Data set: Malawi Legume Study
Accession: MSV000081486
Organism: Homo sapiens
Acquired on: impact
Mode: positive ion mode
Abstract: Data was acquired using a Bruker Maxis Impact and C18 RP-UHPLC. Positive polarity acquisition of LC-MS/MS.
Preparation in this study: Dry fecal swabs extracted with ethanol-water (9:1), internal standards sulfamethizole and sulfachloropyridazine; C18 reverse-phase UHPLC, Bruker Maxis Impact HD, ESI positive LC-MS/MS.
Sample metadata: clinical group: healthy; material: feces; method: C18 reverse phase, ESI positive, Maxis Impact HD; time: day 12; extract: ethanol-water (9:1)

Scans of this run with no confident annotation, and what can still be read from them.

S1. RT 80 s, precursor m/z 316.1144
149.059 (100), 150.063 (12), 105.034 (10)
Tentative formulas, best first: C12H18N3O7+ (95% of fragment height).

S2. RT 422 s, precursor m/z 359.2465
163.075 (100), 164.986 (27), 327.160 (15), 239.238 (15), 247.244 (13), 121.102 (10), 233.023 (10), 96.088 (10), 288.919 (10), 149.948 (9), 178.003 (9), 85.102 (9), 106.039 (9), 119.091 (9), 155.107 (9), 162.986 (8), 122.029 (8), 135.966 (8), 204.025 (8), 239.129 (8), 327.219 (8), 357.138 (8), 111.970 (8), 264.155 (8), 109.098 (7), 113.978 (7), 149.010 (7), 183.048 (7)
Fragments with one fitting formula: 121.102 C9H13+, 85.102 C6H13+.

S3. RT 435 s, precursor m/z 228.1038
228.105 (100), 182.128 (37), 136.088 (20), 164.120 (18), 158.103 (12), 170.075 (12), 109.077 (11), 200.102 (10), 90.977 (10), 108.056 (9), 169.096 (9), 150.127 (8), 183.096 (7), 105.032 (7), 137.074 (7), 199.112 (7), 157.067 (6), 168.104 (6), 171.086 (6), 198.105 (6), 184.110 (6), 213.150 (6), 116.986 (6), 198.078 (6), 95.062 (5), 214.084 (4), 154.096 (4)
Fragments with one fitting formula: 109.077 C6H9N2+, 95.062 C5H7N2+.

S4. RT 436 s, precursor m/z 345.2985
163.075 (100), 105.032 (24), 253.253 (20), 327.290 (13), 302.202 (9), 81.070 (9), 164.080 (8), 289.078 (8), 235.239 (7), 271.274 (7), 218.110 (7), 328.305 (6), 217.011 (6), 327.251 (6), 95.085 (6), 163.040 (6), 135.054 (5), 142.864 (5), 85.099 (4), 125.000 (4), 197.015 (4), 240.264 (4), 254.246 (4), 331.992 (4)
Composition C20H41O4+; not identified further. A better scan would help confirm this.

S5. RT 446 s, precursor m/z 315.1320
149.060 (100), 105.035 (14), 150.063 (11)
Tentative formulas, best first: C17H19N2O4+ (84% of fragment height).

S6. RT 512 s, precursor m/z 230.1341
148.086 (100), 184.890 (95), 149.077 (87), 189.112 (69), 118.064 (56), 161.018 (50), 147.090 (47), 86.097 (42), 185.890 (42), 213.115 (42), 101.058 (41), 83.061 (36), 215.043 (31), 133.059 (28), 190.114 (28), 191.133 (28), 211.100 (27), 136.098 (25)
Fragments with one fitting formula: 86.097 C5H12N+, 83.061 C4H7N2+. Possible markers: 86.097 (leucine or isoleucine immonium).
